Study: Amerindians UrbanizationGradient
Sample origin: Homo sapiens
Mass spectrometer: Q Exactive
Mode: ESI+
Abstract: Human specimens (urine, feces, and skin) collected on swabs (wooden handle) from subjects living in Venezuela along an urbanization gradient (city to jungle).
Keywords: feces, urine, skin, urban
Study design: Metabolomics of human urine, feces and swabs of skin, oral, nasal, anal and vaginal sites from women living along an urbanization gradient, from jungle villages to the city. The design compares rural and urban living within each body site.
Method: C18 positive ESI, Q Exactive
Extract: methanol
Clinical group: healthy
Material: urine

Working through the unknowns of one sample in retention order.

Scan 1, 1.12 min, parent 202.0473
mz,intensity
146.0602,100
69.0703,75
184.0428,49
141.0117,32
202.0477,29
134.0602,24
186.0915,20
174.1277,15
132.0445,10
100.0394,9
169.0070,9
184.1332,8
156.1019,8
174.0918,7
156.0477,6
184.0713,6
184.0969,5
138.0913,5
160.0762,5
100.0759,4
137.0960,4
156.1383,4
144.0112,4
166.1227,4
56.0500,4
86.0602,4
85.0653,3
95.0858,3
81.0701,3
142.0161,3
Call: Best ion formula, uncertain: C9H9NNaO3+. This ion alone may not settle the call.

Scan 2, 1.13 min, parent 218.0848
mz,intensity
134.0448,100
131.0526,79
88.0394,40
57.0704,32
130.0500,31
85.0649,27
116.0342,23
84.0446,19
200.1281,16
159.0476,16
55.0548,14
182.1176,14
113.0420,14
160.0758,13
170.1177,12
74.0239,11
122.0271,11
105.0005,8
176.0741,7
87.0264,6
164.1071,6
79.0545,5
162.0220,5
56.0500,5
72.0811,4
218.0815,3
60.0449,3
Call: Best ion formula, uncertain: C9H16NO3S+. Likely class: Carboxylic acids and derivatives. Confidence 0.74.
Peak formulas, by exact mass: 55.0548: C4H7+ | 56.0500: C3H6N+ | 57.0704: C4H9+ | 74.0239: C2H4NO2+ | 79.0545: C6H7+ | 84.0446: C4H6NO+ | 85.0649: C5H9O+ | 87.0264: C4H7S+ | 88.0394: C3H6NO2+ | 105.0005: C3H5O2S+ | 113.0420: C6H9S+ | 116.0342: C4H6NO3+ | 122.0271: C3H8NO2S+ (loss of C6H8O) | 130.0500: C5H8NO3+ (loss of C4H8S) | 131.0526: C6H11OS+ (loss of C3H5NO2) | 159.0476: C7H11O2S+ (loss of C2H5NO) | 162.0220: C5H8NO3S+ (loss of C4H8) | 170.1177: C9H16NO2+ (loss of OS) | 176.0741: C7H14NO2S+ (loss of C2H2O)

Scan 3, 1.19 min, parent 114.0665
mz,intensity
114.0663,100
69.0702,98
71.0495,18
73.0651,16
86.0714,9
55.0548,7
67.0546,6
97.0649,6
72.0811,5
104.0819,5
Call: Best ion formula, uncertain: C4H8N3O+. A better scan would help confirm this.

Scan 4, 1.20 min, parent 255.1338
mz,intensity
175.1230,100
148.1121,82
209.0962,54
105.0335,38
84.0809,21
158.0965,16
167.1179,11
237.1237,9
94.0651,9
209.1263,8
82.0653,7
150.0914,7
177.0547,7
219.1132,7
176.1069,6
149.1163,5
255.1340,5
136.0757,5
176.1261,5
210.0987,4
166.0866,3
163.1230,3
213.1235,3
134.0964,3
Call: Ion C12H19N2O4+, likely [M+H]+ of C12H18N2O4; structure open. Confidence 0.85.
Peak formulas, by exact mass: 82.0653: C5H8N+ | 84.0809: C5H10N+ | 94.0651: C6H8N+ | 105.0335: C7H5O+ | 136.0757: C8H10NO+ | 148.1121: C10H14N+ | 150.0914: C9H12NO+ | 158.0965: C11H12N+ (loss of CH7NO4) | 167.1179: C9H15N2O+ (loss of C3H4O3) | 175.1230: C11H15N2+ (loss of CH4O4) | 176.1069: C11H14NO+ (loss of CH5NO3) | 177.0547: C10H9O3+ (loss of C2H10N2O) | 219.1132: C12H15N2O2+ (loss of 2 H2O) | 237.1237: C12H17N2O3+ (loss of H2O) | 255.1340: precursor
Chance of each structure for C12H18N2O4 [M+H]+: pyrraline, NC(CCCCn1c(C=O)ccc1CO)C(=O)O (0.24) | none of these (0.76)

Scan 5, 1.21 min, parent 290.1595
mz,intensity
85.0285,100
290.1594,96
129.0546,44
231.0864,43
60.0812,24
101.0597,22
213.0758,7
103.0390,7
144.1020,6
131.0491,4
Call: A weak lead: CAR 6:1;O2, C13H23NO6, [M+H]+. Confidence 0.75.
Peak formulas, by exact mass: 60.0812: C3H10N+ | 85.0285: C4H5O2+ | 101.0597: C5H9O2+ | 103.0390: C4H7O3+ | 129.0546: C6H9O3+ | 144.1020: C7H14NO2+ | 213.0758: C10H13O5+ (loss of C3H11NO) | 231.0864: C10H15O6+ (loss of C3H9N) | 290.1594: precursor

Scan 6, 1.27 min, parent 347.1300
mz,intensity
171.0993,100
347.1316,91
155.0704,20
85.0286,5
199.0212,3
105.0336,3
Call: Ion C13H24NaO9+, likely [M+Na]+ of C13H24O9; structure open. A better scan would help confirm this. Confidence 0.82.
Peak formulas, by exact mass: 85.0286: C4H5O2+ | 155.0704: C8H11O3+ | 171.0993: C7H16NaO3+ | 347.1316: precursor

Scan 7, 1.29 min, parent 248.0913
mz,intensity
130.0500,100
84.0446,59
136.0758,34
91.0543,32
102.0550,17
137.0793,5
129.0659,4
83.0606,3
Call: [M+H-H2O]+ of C13H15NO5; a weak lead is N-Phenylacetylglutamic acid, O=C(O)CCC(NC(=O)Cc1ccccc1)C(=O)O or something close to it. Likely class: Carboxylic acids and derivatives. Confidence 0.63.
Peak formulas, by exact mass: 84.0446: C4H6NO+ | 91.0543: C7H7+ | 102.0550: C4H8NO2+ | 130.0500: C5H8NO3+ | 136.0758: C8H10NO+
Chance of each structure for C13H15NO5 [M+H-H2O]+: N-Phenylacetylglutamic acid, O=C(O)CCC(NC(=O)Cc1ccccc1)C(=O)O (0.45) | none of these (0.55)

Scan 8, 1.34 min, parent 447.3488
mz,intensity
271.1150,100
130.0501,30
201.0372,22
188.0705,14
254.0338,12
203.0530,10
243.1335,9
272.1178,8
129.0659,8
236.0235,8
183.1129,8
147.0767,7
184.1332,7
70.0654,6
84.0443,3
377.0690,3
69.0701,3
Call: Fragments with one fitting formula: 147.0767 C5H11N2O3+, 130.0501 C5H8NO3+, 129.0659 C5H9N2O2+, 70.0654 C4H8N+.

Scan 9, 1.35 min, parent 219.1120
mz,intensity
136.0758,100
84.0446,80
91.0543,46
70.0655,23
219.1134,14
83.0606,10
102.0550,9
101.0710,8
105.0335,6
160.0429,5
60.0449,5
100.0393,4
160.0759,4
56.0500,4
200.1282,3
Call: Ion C12H15N2O2+, likely [M+H]+ of C12H14N2O2; structure open. Confidence 0.85.
Peak formulas, by exact mass: 60.0449: C2H6NO+ | 70.0655: C4H8N+ | 83.0606: C4H7N2+ | 84.0446: C4H6NO+ | 91.0543: C7H7+ | 101.0710: C4H9N2O+ | 102.0550: C4H8NO2+ | 105.0335: C7H5O+ | 136.0758: C8H10NO+ (loss of C4H5NO) | 219.1134: precursor

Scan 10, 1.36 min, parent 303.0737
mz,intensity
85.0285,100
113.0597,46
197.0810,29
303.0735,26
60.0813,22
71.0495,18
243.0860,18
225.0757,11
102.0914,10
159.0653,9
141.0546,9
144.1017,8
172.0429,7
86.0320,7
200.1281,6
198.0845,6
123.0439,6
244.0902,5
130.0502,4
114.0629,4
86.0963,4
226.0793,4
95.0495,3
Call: [M+K]+ of C13H16N2O4, probably Phenylacetylglutamine, NC(=O)CCC(NC(=O)Cc1ccccc1)C(=O)O. Likely class: Carboxylic acids and derivatives. This ion alone may not settle the call. Confidence 0.82.
Peak formulas, by exact mass: 60.0813: C3H10N+ | 71.0495: C4H7O+ | 85.0285: C4H5O2+ | 102.0914: C5H12NO+ | 113.0597: C6H9O2+ | 123.0439: C7H7O2+ | 130.0502: C5H8NO3+ from *C(CCC(N)=O)C(=O)O | 141.0546: C7H9O3+ | 144.1017: C7H14NO2+ | 159.0653: C7H11O4+ | 197.0810: C10H13O4+ | 303.0735: precursor

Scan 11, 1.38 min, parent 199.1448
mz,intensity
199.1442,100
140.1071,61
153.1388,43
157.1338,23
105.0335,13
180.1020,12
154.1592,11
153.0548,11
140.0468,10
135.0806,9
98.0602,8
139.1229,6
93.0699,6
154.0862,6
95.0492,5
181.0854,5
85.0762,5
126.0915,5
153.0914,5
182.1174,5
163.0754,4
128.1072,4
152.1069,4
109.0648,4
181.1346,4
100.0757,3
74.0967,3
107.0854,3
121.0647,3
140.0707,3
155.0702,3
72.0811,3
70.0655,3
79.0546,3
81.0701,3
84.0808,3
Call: Ion C10H19N2O2+, likely [M+H]+ of C10H18N2O2; structure open. Confidence 0.82.
Peak formulas, by exact mass: 70.0655: C4H8N+ | 72.0811: C4H10N+ | 74.0967: C4H12N+ | 79.0546: C6H7+ | 81.0701: C6H9+ | 84.0808: C5H10N+ | 85.0762: C4H9N2+ | 93.0699: C7H9+ | 95.0492: C6H7O+ | 98.0602: C5H8NO+ | 100.0757: C5H10NO+ (loss of C5H9NO) | 105.0335: C7H5O+ (loss of C3H14N2O) | 107.0854: C8H11+ (loss of C2H8N2O2) | 109.0648: C7H9O+ (loss of C3H10N2O) | 121.0647: C8H9O+ (loss of C2H10N2O) | 126.0915: C7H12NO+ (loss of C3H7NO) | 128.1072: C7H14NO+ (loss of C3H5NO) | 135.0806: C9H11O+ (loss of CH8N2O) | 139.1229: C8H15N2+ (loss of C2H4O2) | 140.0707: C7H10NO2+ (loss of C3H9N) | 140.1071: C8H14NO+ (loss of C2H5NO) | 152.1069: C9H14NO+ (loss of CH5NO) | 153.0914: C9H13O2+ (loss of CH6N2) | 153.1388: C9H17N2+ (loss of CH2O2) | 154.0862: C8H12NO2+ (loss of C2H7N) | 157.1338: C8H17N2O+ (loss of C2H2O) | 181.1346: C10H17N2O+ (loss of H2O) | 182.1174: C10H16NO2+ (loss of NH3) | 199.1442: precursor

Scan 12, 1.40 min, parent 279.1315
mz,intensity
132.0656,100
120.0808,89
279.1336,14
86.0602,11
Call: Best ion formula, uncertain: C12H20N2NaO4+. This ion alone may not settle the call. Confidence 0.77.
Peak formulas, by exact mass: 86.0602: C4H8NO+ | 120.0808: C8H10N+ | 132.0656: C5H10NO3+ | 279.1336: precursor

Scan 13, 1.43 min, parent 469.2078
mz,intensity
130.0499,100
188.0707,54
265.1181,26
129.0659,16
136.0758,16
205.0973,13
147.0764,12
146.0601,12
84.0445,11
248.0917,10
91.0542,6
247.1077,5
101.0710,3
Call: Best ion formula, uncertain: C24H29N4O6+. Likely class: Carboxylic acids and derivatives. Confidence 0.76.
Peak formulas, by exact mass: 84.0445: C4H6NO+ | 91.0542: C7H7+ | 129.0659: C5H9N2O2+ | 130.0499: C5H8NO3+ | 136.0758: C8H10NO+ | 146.0601: C9H8NO+ | 147.0764: C5H11N2O3+ | 188.0707: C11H10NO2+ | 205.0973: C11H13N2O2+ | 247.1077: C13H15N2O3+ | 248.0917: C13H14NO4+ | 265.1181: C13H17N2O4+

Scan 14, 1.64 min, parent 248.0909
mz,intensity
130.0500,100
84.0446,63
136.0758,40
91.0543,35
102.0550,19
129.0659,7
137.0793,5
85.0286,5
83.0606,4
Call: [M+H-H2O]+ of C13H15NO5; a weak lead is N-Phenylacetylglutamic acid, O=C(O)CCC(NC(=O)Cc1ccccc1)C(=O)O or something close to it. Likely class: Carboxylic acids and derivatives. Confidence 0.63.
Peak formulas, by exact mass: 84.0446: C4H6NO+ | 85.0286: C4H5O2+ | 91.0543: C7H7+ | 102.0550: C4H8NO2+ | 130.0500: C5H8NO3+ | 136.0758: C8H10NO+
Chance of each structure for C13H15NO5 [M+H-H2O]+: N-Phenylacetylglutamic acid, O=C(O)CCC(NC(=O)Cc1ccccc1)C(=O)O (0.45) | none of these (0.55)

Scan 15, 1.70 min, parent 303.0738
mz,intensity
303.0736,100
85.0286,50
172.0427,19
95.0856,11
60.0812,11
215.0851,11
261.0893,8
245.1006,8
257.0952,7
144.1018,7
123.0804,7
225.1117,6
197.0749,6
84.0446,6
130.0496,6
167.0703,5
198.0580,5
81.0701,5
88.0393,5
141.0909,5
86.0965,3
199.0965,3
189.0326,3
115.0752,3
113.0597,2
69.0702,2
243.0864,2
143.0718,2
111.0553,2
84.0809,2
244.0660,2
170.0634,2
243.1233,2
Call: [M+K]+ of C13H16N2O4, probably Phenylacetylglutamine, NC(=O)CCC(NC(=O)Cc1ccccc1)C(=O)O. Likely class: Carboxylic acids and derivatives. This ion alone may not settle the call. Confidence 0.85.
Peak formulas, by exact mass: 60.0812: C3H10N+ | 69.0702: C5H9+ | 81.0701: C6H9+ | 84.0446: C4H6NO+ | 85.0286: C4H5O2+ | 86.0965: C5H12N+ | 88.0393: C3H6NO2+ | 95.0856: C7H11+ | 113.0597: C6H9O2+ | 115.0752: C6H11O2+ | 123.0804: C8H11O+ | 130.0496: C5H8NO3+ from *C(CCC(N)=O)C(=O)O | 141.0909: C8H13O2+ | 144.1018: C7H14NO2+ | 167.0703: C9H11O3+ | 199.0965: C10H15O4+ | 303.0736: precursor

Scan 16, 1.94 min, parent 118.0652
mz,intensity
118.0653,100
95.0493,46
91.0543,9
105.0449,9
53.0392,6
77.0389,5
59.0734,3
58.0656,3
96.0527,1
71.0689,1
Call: Composition C8H8N+; not identified further.
